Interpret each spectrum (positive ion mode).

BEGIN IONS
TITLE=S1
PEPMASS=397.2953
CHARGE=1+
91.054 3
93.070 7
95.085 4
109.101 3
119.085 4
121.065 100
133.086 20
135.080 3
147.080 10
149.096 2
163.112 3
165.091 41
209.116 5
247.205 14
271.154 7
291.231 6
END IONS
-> Tentatively nonoxynol 4, CCCCCCCCCc1ccc(OCCOCCOCCOCCO)cc1 or a related isomer (C23H40O5, [M+H]+). Retention 935 s.
Possible structures for C23H40O5 [M+H]+ (probability): nonoxynol 4, CCCCCCCCCc1ccc(OCCOCCOCCOCCO)cc1 (6%); CCCCCCC(C)(C)c1ccc(OCCOCCOCCOCCO)cc1 (6%); none of these (88%)
Peaks: 291.231 = C19H31O2+; 271.154 = C14H23O5+; 247.205 = C17H27O+; 209.116 = C12H17O3+; 165.091 = C10H13O2+; 147.080 = C10H11O+; 121.065 = C8H9O+; 95.085 = C7H11+; 93.070 = C7H9+

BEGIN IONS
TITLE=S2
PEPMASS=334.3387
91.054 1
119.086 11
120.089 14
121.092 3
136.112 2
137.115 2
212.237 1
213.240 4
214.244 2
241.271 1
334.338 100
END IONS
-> Fragments with one fitting formula: 119.086 C9H11+, 91.054 C7H7+. Retention 938 s.

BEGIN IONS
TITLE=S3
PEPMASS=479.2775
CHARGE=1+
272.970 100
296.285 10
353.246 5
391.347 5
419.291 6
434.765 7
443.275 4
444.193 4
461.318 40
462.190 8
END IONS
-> The ion is C25H44KO6+. This ion alone may not settle the call. Retention 943 s.

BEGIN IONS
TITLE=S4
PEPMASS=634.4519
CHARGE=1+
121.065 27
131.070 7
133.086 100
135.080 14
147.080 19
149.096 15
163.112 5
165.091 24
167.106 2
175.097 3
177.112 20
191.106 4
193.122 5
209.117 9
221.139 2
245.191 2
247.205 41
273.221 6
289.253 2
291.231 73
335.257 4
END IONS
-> [M+NH4]+ of C33H60O10; best candidate, uncertain: Nonoxynol-9, CCCCCCCCCc1ccc(OCCOCCOCCOCCOCCOCCOCCOCCOCCO)cc1. Retention 947 s.
Possible structures for C33H60O10 [M+NH4]+ (probability): Nonoxynol-9, CCCCCCCCCc1ccc(OCCOCCOCCOCCOCCOCCOCCOCCOCCO)cc1 (52%); CCC(C)CCC(CC)c1ccc(OCCOCCOCCOCCOCCOCCOCCOCCOCCO)cc1 (7%); CCC(C)CC(C)(CC)c1ccc(OCCOCCOCCOCCOCCOCCOCCOCCOCCO)cc1 (6%); CCCCCCC(C)(C)c1ccc(OCCOCCOCCOCCOCCOCCOCCOCCOCCO)cc1 (5%); none of these (30%)
Peaks: 335.257 = C21H35O3+; 291.231 = C19H31O2+; 273.221 = C19H29O+; 247.205 = C17H27O+; 209.117 = C12H17O3+; 193.122 = C12H17O2+; 191.106 = C12H15O2+; 177.112 = C8H17O4+; 165.091 = C10H13O2+; 163.112 = C11H15O+; 149.096 = C10H13O+; 147.080 = C10H11O+; 135.080 = C9H11O+; 133.086 = C6H13O3+; 131.070 = C6H11O3+; 121.065 = C8H9O+

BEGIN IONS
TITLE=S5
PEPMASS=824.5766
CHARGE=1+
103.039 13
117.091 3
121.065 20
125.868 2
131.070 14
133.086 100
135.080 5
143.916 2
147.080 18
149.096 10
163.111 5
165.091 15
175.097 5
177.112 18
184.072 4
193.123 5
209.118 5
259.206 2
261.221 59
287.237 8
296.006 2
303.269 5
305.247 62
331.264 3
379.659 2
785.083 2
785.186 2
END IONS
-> Ion formula probably C42H82NO14+. Retention 948 s.
Possible structures for C42H78O14 [M+NH4]+ (probability): CCCCCCCCCCc1ccc(OCCOCCOCCOCCOCCOCCOCCOCCOCCOCCOCCOCCOCCO)cc1 (in silico) (19%); none of these (81%)
Peaks: 305.247 = C20H33O2+; 303.269 = C21H35O+; 287.237 = C20H31O+; 261.221 = C18H29O+; 209.118 = C12H17O3+; 193.123 = C12H17O2+; 177.112 = C8H17O4+; 175.097 = C8H15O4+; 165.091 = C10H13O2+; 163.111 = C11H15O+; 149.096 = C10H13O+; 147.080 = C10H11O+; 135.080 = C9H11O+; 133.086 = C6H13O3+; 131.070 = C6H11O3+; 121.065 = C8H9O+; 103.039 = C4H7O3+

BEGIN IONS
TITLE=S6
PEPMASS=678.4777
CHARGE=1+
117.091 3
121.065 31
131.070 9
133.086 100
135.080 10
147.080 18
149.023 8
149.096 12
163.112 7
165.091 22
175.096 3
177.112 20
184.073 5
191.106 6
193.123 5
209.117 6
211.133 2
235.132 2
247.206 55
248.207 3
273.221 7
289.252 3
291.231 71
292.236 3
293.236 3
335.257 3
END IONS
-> Tentatively CCCCCCCCCc1ccc(OCCOCCOCCOCCOCCOCCOCCOCCOCCOCCO)cc1 or a related isomer (C35H64O11, [M+NH4]+). Retention 949 s.
Possible structures for C35H64O11 [M+NH4]+ (probability): CCCCCCCCCc1ccc(OCCOCCOCCOCCOCCOCCOCCOCCOCCOCCO)cc1 (18%); CC(C)CC(C)CC(C)c1ccc(OCCOCCOCCOCCOCCOCCOCCOCCOCCOCCO)cc1 (6%); CCC(C)CCC(CC)c1ccc(OCCOCCOCCOCCOCCOCCOCCOCCOCCOCCO)cc1 (6%); CCCCCCC(C)(C)c1ccc(OCCOCCOCCOCCOCCOCCOCCOCCOCCOCCO)cc1 (4%); CC(C)CCCCCCc1ccc(OCCOCCOCCOCCOCCOCCOCCOCCOCCOCCO)cc1 (3%); none of these (63%)
Peaks: 291.231 = C19H31O2+; 273.221 = C19H29O+; 247.206 = C17H27O+; 209.117 = C12H17O3+; 193.123 = C12H17O2+; 191.106 = C12H15O2+; 177.112 = C8H17O4+; 165.091 = C10H13O2+; 163.112 = C11H15O+; 149.096 = C10H13O+; 149.023 = C8H5O3+; 147.080 = C10H11O+; 135.080 = C9H11O+; 133.086 = C6H13O3+; 131.070 = C6H11O3+; 121.065 = C8H9O+

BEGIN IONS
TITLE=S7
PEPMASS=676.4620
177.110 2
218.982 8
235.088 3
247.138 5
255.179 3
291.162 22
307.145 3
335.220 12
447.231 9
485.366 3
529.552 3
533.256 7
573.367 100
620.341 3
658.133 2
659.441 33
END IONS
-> The ion is C35H66NO11+. This scan alone may not settle the call. Retention 952 s.

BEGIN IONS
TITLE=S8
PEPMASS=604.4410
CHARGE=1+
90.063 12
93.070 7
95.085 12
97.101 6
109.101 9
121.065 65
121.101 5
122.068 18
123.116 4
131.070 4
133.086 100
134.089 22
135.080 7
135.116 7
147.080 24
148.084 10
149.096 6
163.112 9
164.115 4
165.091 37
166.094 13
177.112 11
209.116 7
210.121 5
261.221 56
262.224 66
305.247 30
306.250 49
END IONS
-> Fragments with one fitting formula: 163.112 C11H15O+, 135.116 C10H15+, 133.086 C6H13O3+, 121.065 C8H9O+, 109.101 C8H13+, 97.101 C7H13+, 95.085 C7H11+, 93.070 C7H9+. Commonly read as 133.086 (polyethylene glycol unit), though other structures fit. Retention 958 s.

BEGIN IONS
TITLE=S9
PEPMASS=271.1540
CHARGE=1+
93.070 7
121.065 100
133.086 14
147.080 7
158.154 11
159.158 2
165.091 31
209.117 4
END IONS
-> Likely 2-[2-[2-(2-phenoxyethoxy)ethoxy]ethoxy]ethanol, OCCOCCOCCOCCOc1ccccc1 (C14H22O5, [M+H]+). Class: Phenol ethers. Retention 960 s.
Possible structures for C14H22O5 [M+H]+ (probability): 2-[2-[2-(2-phenoxyethoxy)ethoxy]ethoxy]ethanol, OCCOCCOCCOCCOc1ccccc1 (75%); none of these (25%)
Peaks: 165.091 = C10H13O2+ from *CCOCCOc1ccccc1; 147.080 = C10H11O+; 133.086 = C6H13O3+ from *CCOCCOCCO; 121.065 = C8H9O+ from *CCOc1ccccc1; 93.070 = C7H9+

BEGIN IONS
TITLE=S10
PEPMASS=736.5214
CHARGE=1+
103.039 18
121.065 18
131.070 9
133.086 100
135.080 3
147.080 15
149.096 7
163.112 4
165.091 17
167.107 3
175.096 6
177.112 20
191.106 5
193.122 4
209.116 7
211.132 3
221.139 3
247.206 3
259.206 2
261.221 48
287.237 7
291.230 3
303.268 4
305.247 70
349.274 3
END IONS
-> C38H74NO12+; most likely C38H70O12 as [M+NH4]+. No structure assigned. Retention 961 s.
Possible structures for C38H70O12 [M+NH4]+ (probability): CCCCCCCCCCc1ccc(OCCOCCOCCOCCOCCOCCOCCOCCOCCOCCOCCO)cc1 (in silico) (21%); none of these (79%)
Peaks: 305.247 = C20H33O2+; 287.237 = C20H31O+; 261.221 = C18H29O+; 209.116 = C12H17O3+; 191.106 = C12H15O2+; 177.112 = C8H17O4+; 175.096 = C8H15O4+; 165.091 = C10H13O2+; 149.096 = C10H13O+; 147.080 = C10H11O+; 133.086 = C6H13O3+; 131.070 = C6H11O3+; 121.065 = C8H9O+; 103.039 = C4H7O3+

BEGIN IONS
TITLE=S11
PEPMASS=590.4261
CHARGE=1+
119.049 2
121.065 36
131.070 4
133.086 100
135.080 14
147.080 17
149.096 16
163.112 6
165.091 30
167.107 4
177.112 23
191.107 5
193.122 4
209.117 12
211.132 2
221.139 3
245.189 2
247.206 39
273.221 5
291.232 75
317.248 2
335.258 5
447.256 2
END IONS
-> Tentatively CCCCCCCCCc1ccc(OCCOCCOCCOCCOCCOCCOCCOCCO)cc1 or a related isomer (C31H56O9, [M+NH4]+). Retention 964 s.
Possible structures for C31H56O9 [M+NH4]+ (probability): CCCCCCCCCc1ccc(OCCOCCOCCOCCOCCOCCOCCOCCO)cc1 (32%); CCCCCCC(C)(C)c1ccc(OCCOCCOCCOCCOCCOCCOCCOCCO)cc1 (6%); CCC(C)CCC(CC)c1ccc(OCCOCCOCCOCCOCCOCCOCCOCCO)cc1 (4%); CCCCC(CCCC)c1ccc(OCCOCCOCCOCCOCCOCCOCCOCCO)cc1 (4%); CCCCCC(C)(CC)c1ccc(OCCOCCOCCOCCOCCOCCOCCOCCO)cc1 (3%); none of these (51%)
Peaks: 291.232 = C19H31O2+; 273.221 = C19H29O+; 247.206 = C17H27O+; 209.117 = C12H17O3+; 191.107 = C12H15O2+; 165.091 = C10H13O2+; 163.112 = C11H15O+; 149.096 = C10H13O+; 147.080 = C10H11O+; 135.080 = C9H11O+; 131.070 = C6H11O3+; 121.065 = C8H9O+

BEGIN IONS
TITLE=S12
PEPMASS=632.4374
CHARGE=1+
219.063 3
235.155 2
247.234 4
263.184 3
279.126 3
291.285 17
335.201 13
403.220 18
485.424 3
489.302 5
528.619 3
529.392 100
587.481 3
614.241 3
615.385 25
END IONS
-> Ion formula probably C33H62NO10+. This scan alone may not settle the call. Retention 971 s.

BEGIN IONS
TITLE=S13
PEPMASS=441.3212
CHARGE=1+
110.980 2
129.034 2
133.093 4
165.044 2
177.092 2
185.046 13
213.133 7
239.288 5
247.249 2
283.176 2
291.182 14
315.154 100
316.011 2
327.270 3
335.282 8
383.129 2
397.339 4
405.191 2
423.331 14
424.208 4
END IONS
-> The ion is C25H45O6+. This scan alone may not settle the call. Some main peaks are unassigned, so the spectrum may be mixed. Retention 980 s.

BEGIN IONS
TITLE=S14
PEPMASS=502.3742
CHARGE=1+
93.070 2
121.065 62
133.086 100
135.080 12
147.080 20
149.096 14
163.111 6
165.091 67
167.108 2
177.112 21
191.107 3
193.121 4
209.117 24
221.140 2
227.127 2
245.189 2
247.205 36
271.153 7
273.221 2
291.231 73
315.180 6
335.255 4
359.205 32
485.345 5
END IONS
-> Tentatively CCCCCCCCCc1ccc(OCCOCCOCCOCCOCCOCCO)cc1 or a related isomer (C27H48O7, [M+NH4]+). Retention 984 s.
Possible structures for C27H48O7 [M+NH4]+ (probability): CCCCCCCCCc1ccc(OCCOCCOCCOCCOCCOCCO)cc1 (21%); CCCCCCC(C)(C)c1ccc(OCCOCCOCCOCCOCCOCCO)cc1 (21%); CCC(C)CCC(CC)c1ccc(OCCOCCOCCOCCOCCOCCO)cc1 (4%); none of these (54%)
Peaks: 485.345 = C27H49O7+ loss of NH3; 359.205 = C18H31O7+; 315.180 = C16H27O6+; 271.153 = C14H23O5+; 247.205 = C17H27O+; 209.117 = C12H17O3+; 165.091 = C10H13O2+; 163.111 = C11H15O+; 149.096 = C10H13O+; 147.080 = C10H11O+; 135.080 = C9H11O+; 121.065 = C8H9O+

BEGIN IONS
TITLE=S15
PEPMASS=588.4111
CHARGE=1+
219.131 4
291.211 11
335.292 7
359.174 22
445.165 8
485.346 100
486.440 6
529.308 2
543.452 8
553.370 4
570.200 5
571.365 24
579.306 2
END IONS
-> C31H58NO9+; most likely C31H54O9 as [M+NH4]+. No structure assigned. This scan alone may not settle the call. Retention 992 s.
Possible structures for C31H54O9 [M+NH4]+ (probability): CCCCCCCCCc1ccc(OCCOCCOCCOCCOCCOCCOCCC(=O)OC)cc1 (34%); CCCCCCCCCc1ccc(OCCOCCOCCOCCOCCOCCOCCCC(=O)O)cc1 (11%); none of these (55%)
Peaks: 485.346 = C27H49O7+; 291.211 = C22H27+

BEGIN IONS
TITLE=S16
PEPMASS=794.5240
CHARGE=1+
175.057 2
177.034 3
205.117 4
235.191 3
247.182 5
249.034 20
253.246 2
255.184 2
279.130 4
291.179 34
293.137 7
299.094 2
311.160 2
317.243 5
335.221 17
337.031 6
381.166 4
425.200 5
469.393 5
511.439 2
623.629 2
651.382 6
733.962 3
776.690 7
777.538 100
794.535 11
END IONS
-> The ion is C40H76NO14+. This scan alone may not settle the call. Some main peaks are unassigned, so the spectrum may be mixed. Retention 997 s.

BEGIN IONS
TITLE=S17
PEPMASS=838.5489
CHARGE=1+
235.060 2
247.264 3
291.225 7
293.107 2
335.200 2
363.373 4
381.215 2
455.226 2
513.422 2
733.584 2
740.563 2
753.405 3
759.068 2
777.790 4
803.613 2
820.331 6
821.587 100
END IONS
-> Ion formula probably C42H80NO15+. This scan alone may not settle the call. Some main peaks are unassigned, so the spectrum may be mixed. Retention 998 s.

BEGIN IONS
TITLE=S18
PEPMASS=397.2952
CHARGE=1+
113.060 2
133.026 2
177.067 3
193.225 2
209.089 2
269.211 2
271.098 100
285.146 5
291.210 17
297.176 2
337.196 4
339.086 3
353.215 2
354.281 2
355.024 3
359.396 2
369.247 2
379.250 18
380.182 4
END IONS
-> The ion is C23H41O5+. This scan alone may not settle the call. Some main peaks are unassigned, so the spectrum may be mixed. Retention 1002 s.

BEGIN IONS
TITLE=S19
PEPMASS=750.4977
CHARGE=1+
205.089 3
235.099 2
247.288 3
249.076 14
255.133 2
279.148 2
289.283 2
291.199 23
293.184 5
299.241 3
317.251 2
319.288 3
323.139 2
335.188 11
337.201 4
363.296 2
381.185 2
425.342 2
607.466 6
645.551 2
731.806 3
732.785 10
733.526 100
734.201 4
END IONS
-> The ion is C38H72NO13+. This scan alone may not settle the call. Some main peaks are unassigned, so the spectrum may be mixed. Retention 1018 s.

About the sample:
Organism or sample type: Homo sapiens
Instrument: LTQ Orbitrap Velos
Sample: extract: MPLEx chloroform/methanol, organic phase (lipids); method: lipidomics LC-MS/MS, positive mode, C18 column, LTQ Orbitrap Velos; material: cultured lung cells, lipid extract; treatment: pandemic H1N1 influenza virus (Cal04); strain: Calu-3; time: 0 h
Project: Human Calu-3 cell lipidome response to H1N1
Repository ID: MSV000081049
